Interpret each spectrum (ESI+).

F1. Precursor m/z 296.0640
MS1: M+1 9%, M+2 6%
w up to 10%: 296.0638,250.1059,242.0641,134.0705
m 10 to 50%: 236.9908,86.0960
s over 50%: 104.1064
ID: Likely Glycero-3-phosphocholine, C[N+](C)(C)CCOP(=O)([O-])OCC(O)CO (C8H20NO6P, [M+K]+). tR 0.6 min. CE 27.
Ranked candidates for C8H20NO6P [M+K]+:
  Glycero-3-phosphocholine, C[N+](C)(C)CCOP(=O)([O-])OCC(O)CO: 0.87
  not listed: 0.13
Annotated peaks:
  86.0960 C5H12N+
  104.1064 C5H14NO+ choline
  236.9908 C5H11KO6P+ (C3H9N lost)
  296.0638 C8H20KNO6P+ (precursor)

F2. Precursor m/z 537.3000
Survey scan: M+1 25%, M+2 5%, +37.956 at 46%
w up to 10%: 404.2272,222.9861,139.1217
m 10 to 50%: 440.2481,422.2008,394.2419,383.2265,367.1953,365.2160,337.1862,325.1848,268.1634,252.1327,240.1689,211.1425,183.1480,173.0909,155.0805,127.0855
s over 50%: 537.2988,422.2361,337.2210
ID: [M+H]+ of C25H40N6O7; a weak lead is CCC(C)C(NC(=O)C1CCCN1C(=O)CNC(=O)C1CCCN1)C(=O)NCC(=O)N1CCCC1C(=O)O or something close to it. Class: Polypeptides. tR 0.6 min. CE 27.
Ranked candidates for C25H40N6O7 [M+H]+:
  CCC(C)C(NC(=O)C1CCCN1C(=O)CNC(=O)C1CCCN1)C(=O)NCC(=O)N1CCCC1C(=O)O: 0.29
  CC(C)CC(NC(=O)C1CCCN1C(=O)CNC(=O)C1CCCN1)C(=O)NCC(=O)N1CCCC1C(=O)O (in silico): 0.07
  not listed: 0.64
Annotated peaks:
  127.0855 C6H11N2O+
  139.1217 C8H15N2+
  155.0805 C7H11N2O2+
  173.0909 C7H13N2O3+
  183.1480 C10H19N2O+
  211.1425 C11H19N2O2+
  240.1689 C12H22N3O2+
  252.1327 C12H18N3O3+
  337.1862 C16H25N4O4+
  394.2419 C19H32N5O4+
  404.2272 C20H30N5O4+
  422.2361 C20H32N5O5+
  440.2481 C20H34N5O6+ (C5H7NO lost)
  537.2988 C25H41N6O7+ (precursor)

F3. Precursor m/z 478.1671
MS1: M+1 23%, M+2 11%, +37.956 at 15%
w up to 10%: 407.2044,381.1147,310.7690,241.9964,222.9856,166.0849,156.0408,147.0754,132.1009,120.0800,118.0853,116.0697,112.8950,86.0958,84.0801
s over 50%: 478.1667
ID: Best ion formula, uncertain: C19H29KN5O7+. Another ion of the same compound would help confirm this. tR 0.6 min. CE 27.
Annotated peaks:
  84.0801 C5H10N+
  86.0958 C5H12N+
  116.0697 C5H10NO2+
  118.0853 C5H12NO2+
  120.0800 C8H10N+
  132.1009 C6H14NO2+
  147.0754 C5H11N2O3+
  166.0849 C9H12NO2+
  381.1147 C14H22KN4O6+ (C5H7NO lost)
  478.1667 C19H29KN5O7+ (precursor)

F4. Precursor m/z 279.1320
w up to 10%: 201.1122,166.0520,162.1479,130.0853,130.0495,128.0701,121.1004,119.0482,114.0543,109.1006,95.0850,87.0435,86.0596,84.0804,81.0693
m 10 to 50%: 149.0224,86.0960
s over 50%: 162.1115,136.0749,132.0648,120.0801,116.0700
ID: [M+H]+ of C14H18N2O4; a weak lead is tyrosyl-proline, NC(Cc1ccc(O)cc1)C(=O)N1CCCC1C(=O)O or something close to it. Class: Carboxylic acids and derivatives. The spectrum may be mixed. tR 0.6 min. CE 27.
Ranked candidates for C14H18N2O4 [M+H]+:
  tyrosyl-proline, NC(Cc1ccc(O)cc1)C(=O)N1CCCC1C(=O)O: 0.31
  NC(Cc1ccccc1)C(=O)N1CC(O)CC1C(=O)O: 0.12
  not listed: 0.57
Annotated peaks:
  81.0693 C6H9+
  84.0804 C5H10N+
  86.0596 C4H8NO+
  86.0960 C5H12N+
  109.1006 C8H13+
  116.0700 C5H10NO2+
  119.0482 C8H7O+
  120.0801 C8H10N+
  128.0701 C6H10NO2+
  132.0648 C5H10NO3+
  136.0749 C8H10NO+
  149.0224 C8H5O3+

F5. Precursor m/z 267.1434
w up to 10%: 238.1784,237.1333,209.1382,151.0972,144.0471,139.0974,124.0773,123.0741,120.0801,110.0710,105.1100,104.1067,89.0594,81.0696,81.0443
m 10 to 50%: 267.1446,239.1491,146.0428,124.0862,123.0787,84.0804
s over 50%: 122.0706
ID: Best ion formula, uncertain: C12H19N4O3+. The spectrum may be mixed. tR 0.6 min. CE 27.
Annotated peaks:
  81.0443 C4H5N2+
  84.0804 C5H10N+
  110.0710 C5H8N3+
  120.0801 C8H10N+
  122.0706 C6H8N3+
  123.0787 C8H11O+
  124.0862 C6H10N3+
  139.0974 C6H11N4+
  151.0972 C7H11N4+
  209.1382 C10H17N4O+ (C2H2O2 lost)
  237.1333 C11H17N4O2+ (CH2O lost)
  239.1491 C11H19N4O2+ (CO lost)
  267.1446 C12H19N4O3+ (precursor)

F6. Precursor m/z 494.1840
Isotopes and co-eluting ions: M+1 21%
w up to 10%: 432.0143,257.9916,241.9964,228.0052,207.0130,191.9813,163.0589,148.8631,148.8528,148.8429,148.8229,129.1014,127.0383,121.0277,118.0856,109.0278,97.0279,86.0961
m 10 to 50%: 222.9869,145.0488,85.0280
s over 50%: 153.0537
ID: Ion C20H32NO13+, likely [M+NH4]+ of C20H28O13; structure open. A better scan would help confirm this. tR 0.6 min. CE 27.
Annotated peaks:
  85.0280 C4H5O2+
  127.0383 C6H7O3+
  145.0488 C6H9O4+
  153.0537 C8H9O3+
  207.0130 C6H7O8+

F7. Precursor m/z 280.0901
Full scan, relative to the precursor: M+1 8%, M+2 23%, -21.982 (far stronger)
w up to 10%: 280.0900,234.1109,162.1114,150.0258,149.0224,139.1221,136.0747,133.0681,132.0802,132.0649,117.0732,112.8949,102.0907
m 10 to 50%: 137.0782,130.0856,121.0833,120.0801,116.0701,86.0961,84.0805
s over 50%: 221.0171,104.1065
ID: [M+Na]+ of C8H20NO6P; probably Glycero-3-phosphocholine, C[N+](C)(C)CCOP(=O)([O-])OCC(O)CO or a near isomer. tR 0.7 min. CE 27.
Ranked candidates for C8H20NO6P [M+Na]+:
  Glycero-3-phosphocholine, C[N+](C)(C)CCOP(=O)([O-])OCC(O)CO: 0.36
  beta-glycerylphosphocholine, C[N+](C)(C)CCOP(=O)([O-])OC(CO)CO: 0.07
  not listed: 0.57
Annotated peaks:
  84.0805 C5H10N+
  86.0961 C5H12N+
  102.0907 C5H12NO+
  104.1065 C5H14NO+
  116.0701 C5H10NO2+
  120.0801 C8H10N+
  130.0856 C6H12NO2+
  132.0649 C5H10NO3+
  136.0747 C8H10NO+
  162.1114 C7H16NO3+
  221.0171 C5H11NaO6P+ (C3H9N lost)
  280.0900 C8H20NNaO6P+ (precursor)

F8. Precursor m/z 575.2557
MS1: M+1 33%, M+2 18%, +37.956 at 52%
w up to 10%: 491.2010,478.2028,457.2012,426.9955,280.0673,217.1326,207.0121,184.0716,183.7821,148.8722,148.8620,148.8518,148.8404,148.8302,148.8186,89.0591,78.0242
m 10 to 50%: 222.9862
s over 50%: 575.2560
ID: Best ion formula, uncertain: C25H40KN6O7+. Another ion of the same compound would help confirm this. tR 0.7 min. CE 27.
Annotated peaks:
  478.2028 C20H33KN5O6+ (C5H7NO lost)
  575.2560 C25H40KN6O7+ (precursor)

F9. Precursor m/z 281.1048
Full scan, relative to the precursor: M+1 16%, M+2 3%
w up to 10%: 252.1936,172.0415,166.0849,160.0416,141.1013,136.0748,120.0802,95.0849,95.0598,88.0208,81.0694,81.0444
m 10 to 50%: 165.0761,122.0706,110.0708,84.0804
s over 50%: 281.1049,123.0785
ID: Best ion formula, uncertain: C12H17N4O2S+. tR 0.7 min. CE 27.
Ranked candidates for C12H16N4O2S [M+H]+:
  Cc1ncc(Cn2c(C)c(CCO)sc2=O)c(N)n1: 0.44
  not listed: 0.56
Annotated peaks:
  81.0444 C4H5N2+
  84.0804 C5H10N+
  110.0708 C5H8N3+
  120.0802 C8H10N+
  122.0706 C6H8N3+
  165.0761 C7H9N4O+
  281.1049 C12H17N4O2S+ (precursor)

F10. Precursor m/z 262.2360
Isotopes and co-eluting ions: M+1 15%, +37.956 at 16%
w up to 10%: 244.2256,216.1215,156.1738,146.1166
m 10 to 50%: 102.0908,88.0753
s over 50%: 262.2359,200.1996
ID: [M+H]+ of C14H31NO3; best candidate, uncertain: 2-[2-(2-hydroxyethoxy)ethyl-octylamino]ethanol, CCCCCCCCN(CCO)CCOCCO. Class: Organonitrogen compounds. tR 0.7 min. CE 27.
Ranked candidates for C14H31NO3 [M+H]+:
  2-[2-(2-hydroxyethoxy)ethyl-octylamino]ethanol, CCCCCCCCN(CCO)CCOCCO: 0.70
  not listed: 0.30
Annotated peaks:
  88.0753 C4H10NO+
  102.0908 C5H12NO+
  200.1996 C12H26NO+ (C2H6O2 lost)
  244.2256 C14H30NO2+ (H2O lost)
  262.2359 C14H32NO3+ (precursor)

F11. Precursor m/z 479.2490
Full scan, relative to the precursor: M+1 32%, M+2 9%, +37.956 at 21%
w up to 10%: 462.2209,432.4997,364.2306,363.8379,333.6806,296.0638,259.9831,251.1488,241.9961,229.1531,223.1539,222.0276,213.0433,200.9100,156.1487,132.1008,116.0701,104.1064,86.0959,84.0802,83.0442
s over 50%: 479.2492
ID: Best ion formula, uncertain: C23H40KN2O6+. Another ion of the same compound would help confirm this. tR 0.7 min. CE 27.
Annotated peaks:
  84.0802 C5H10N+
  86.0959 C5H12N+
  104.1064 C5H14NO+
  116.0701 C5H10NO2+
  132.1008 C6H14NO2+
  229.1531 C11H21N2O3+
  462.2209 C23H37KNO6+ (NH3 lost)
  479.2492 C23H40KN2O6+ (precursor)

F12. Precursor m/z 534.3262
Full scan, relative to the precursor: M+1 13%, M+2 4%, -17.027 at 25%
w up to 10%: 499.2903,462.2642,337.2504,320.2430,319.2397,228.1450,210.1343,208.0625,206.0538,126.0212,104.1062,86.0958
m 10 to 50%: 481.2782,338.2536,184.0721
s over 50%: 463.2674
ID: Best ion formula, uncertain: C26H48NO10+. The call may need more than this one scan. tR 0.8 min. CE 27.
Annotated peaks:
  320.2430 C16H34NO5+
  338.2536 C16H36NO6+
  463.2674 C26H39O7+ (H9NO3 lost)
  481.2782 C26H41O8+ (2 H2O + NH3 lost)

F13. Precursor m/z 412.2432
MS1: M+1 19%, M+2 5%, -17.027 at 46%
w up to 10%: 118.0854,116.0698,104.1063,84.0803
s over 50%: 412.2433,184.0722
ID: Ion formula C18H39NO7P+; adduct and structure open. Class: Glycerophospholipids. A better scan would help confirm this. tR 0.8 min. CE 27.
Annotated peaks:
  84.0803 C5H10N+
  104.1063 C5H14NO+
  116.0698 C5H10NO2+
  118.0854 C5H12NO2+
  184.0722 C5H15NO4P+
  412.2433 C18H39NO7P+ (precursor)

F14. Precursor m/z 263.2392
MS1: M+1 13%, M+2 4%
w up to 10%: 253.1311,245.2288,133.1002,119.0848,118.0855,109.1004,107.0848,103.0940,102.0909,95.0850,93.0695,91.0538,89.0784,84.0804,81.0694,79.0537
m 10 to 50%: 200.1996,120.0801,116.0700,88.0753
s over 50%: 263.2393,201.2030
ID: Best ion formula, uncertain: C14H32NO3+. The selected precursor is its M+1 isotope peak. tR 0.8 min. CE 27.

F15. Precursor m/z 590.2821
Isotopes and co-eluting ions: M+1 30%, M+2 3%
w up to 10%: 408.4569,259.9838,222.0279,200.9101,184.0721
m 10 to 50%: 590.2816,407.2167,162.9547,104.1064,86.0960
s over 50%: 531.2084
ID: Best ion formula, uncertain: C26H50KNO9P+. Another ion of the same compound would help confirm this. tR 0.8 min. CE 27.
Annotated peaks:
  86.0960 C5H12N+
  104.1064 C5H14NO+
  162.9547 C2H5KO4P+
  531.2084 C23H41KO9P+ (C3H9N lost)
  590.2816 C26H50KNO9P+ (precursor)

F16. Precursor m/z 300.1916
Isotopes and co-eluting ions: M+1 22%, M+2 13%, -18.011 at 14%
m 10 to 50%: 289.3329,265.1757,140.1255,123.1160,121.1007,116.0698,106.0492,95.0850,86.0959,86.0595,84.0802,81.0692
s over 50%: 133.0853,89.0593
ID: Best ion formula, uncertain: C14H26N3O4+. A better scan would help confirm this. tR 0.8 min. CE 27.
Annotated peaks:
  81.0692 C6H9+
  84.0802 C5H10N+
  86.0595 C4H8NO+
  86.0959 C5H12N+
  95.0850 C7H11+
  106.0492 C3H8NO3+
  116.0698 C5H10NO2+
  121.1007 C9H13+
  123.1160 C9H15+

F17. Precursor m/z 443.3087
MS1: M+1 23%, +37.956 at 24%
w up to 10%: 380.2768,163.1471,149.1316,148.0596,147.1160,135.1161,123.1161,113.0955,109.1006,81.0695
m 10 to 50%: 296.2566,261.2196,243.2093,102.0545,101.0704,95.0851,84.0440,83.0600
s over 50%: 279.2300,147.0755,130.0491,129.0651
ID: Ion C23H43N2O6+, likely [M+H]+ of C23H42N2O6; structure open. A better scan would help confirm this. tR 0.8 min. CE 27.
Annotated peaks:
  81.0695 C6H9+
  83.0600 C4H7N2+
  84.0440 C4H6NO+
  95.0851 C7H11+
  101.0704 C4H9N2O+
  102.0545 C4H8NO2+
  109.1006 C8H13+
  113.0955 C7H13O+
  123.1161 C9H15+
  129.0651 C5H9N2O2+
  130.0491 C5H8NO3+
  135.1161 C10H15+
  147.0755 C5H11N2O3+
  147.1160 C11H15+
  148.0596 C5H10NO4+
  149.1316 C11H17+
  163.1471 C12H19+
  243.2093 C18H27+
  261.2196 C18H29O+
  279.2300 C18H31O2+
  296.2566 C18H34NO2+
  380.2768 C22H38NO4+ (CH5NO2 lost)

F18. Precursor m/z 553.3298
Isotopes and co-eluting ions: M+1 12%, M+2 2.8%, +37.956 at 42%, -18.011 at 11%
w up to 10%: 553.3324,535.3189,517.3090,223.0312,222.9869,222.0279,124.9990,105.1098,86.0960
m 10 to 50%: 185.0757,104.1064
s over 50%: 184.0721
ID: A weak lead: LPC 18:2;O2, C26H50NO9P, [M+H]+. The selected precursor is its M+1 isotope peak. tR 0.8 min. CE 27.

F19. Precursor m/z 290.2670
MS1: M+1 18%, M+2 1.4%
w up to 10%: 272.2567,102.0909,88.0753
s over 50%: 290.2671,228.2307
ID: Ion C16H36NO3+, likely [M+H]+ of C16H35NO3; structure open. tR 0.8 min. CE 27.
Ranked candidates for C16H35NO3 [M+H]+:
  N,N-bis(2-hydroxyethyl)dodecan-1-amine oxide, CCCCCCCCCCCC[N+]([O-])(CCO)CCO: 0.23
  2-[decyl-[2-(2-hydroxyethoxy)ethyl]amino]ethanol, CCCCCCCCCCN(CCO)CCOCCO: 0.21
  1-[bis(2-hydroxyethyl)amino]dodecan-2-ol, CCCCCCCCCCC(O)CN(CCO)CCO: 0.05
  not listed: 0.51
Annotated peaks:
  88.0753 C4H10NO+
  102.0909 C5H12NO+
  228.2307 C14H30NO+ (C2H6O2 lost)
  272.2567 C16H34NO2+ (H2O lost)
  290.2671 C16H36NO3+ (precursor)

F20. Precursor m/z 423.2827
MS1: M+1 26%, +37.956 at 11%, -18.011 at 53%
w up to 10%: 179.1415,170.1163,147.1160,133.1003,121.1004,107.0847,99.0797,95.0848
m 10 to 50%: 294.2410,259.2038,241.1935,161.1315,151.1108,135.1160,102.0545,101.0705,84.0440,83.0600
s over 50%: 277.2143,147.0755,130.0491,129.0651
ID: Ion C23H39N2O5+, likely [M+H]+ of C23H38N2O5; structure open. Class: Carboxylic acids and derivatives. A better scan would help confirm this. tR 0.8 min. CE 27.
Annotated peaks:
  83.0600 C4H7N2+
  84.0440 C4H6NO+
  95.0848 C7H11+
  99.0797 C6H11O+
  101.0705 C4H9N2O+
  102.0545 C4H8NO2+
  107.0847 C8H11+
  121.1004 C9H13+
  129.0651 C5H9N2O2+
  130.0491 C5H8NO3+
  133.1003 C10H13+
  135.1160 C10H15+
  147.0755 C5H11N2O3+
  147.1160 C11H15+
  151.1108 C10H15O+
  161.1315 C12H17+
  170.1163 C9H16NO2+
  179.1415 C12H19O+
  241.1935 C18H25+
  259.2038 C18H27O+
  277.2143 C18H29O2+
  294.2410 C18H32NO2+

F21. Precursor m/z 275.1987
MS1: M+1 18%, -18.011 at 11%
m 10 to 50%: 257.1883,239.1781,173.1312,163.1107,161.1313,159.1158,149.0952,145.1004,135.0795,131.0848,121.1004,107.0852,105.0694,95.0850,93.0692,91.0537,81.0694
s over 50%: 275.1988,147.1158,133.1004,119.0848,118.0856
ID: Best ion formula, uncertain: C18H27O2+. May be an in-source fragment. tR 0.8 min. CE 27.
Annotated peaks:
  81.0694 C6H9+
  91.0537 C7H7+
  93.0692 C7H9+
  95.0850 C7H11+
  105.0694 C8H9+
  107.0852 C8H11+
  119.0848 C9H11+
  121.1004 C9H13+
  131.0848 C10H11+
  133.1004 C10H13+
  135.0795 C9H11O+
  145.1004 C11H13+
  147.1158 C11H15+
  149.0952 C10H13O+
  159.1158 C12H15+
  161.1313 C12H17+
  163.1107 C11H15O+
  173.1312 C13H17+
  239.1781 C18H23+ (2 H2O lost)
  257.1883 C18H25O+ (H2O lost)
  275.1988 C18H27O2+ (precursor)

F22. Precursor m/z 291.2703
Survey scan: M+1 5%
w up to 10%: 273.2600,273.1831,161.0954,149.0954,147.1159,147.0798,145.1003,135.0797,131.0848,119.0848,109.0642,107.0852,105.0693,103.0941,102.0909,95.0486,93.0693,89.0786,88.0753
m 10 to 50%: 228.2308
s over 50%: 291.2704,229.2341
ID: Best ion formula, uncertain: C16H36NO3+. The selected precursor is its M+1 isotope peak. tR 0.8 min. CE 27.

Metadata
Species: Helicoverpa armigera
Acquired on: Thermo Fusion Tribrid Orbitrap
This injection: treatment: artificial diet with rCanPI-7 protease inhibitor; time: mid response (12-24 h); medium: artificial diet; method: positive mode; material: whole larvae; chromatography: Reversed phase; ACQUITY UPLC HSS T3 (100 x 2.1mm,1.8um)
Dataset: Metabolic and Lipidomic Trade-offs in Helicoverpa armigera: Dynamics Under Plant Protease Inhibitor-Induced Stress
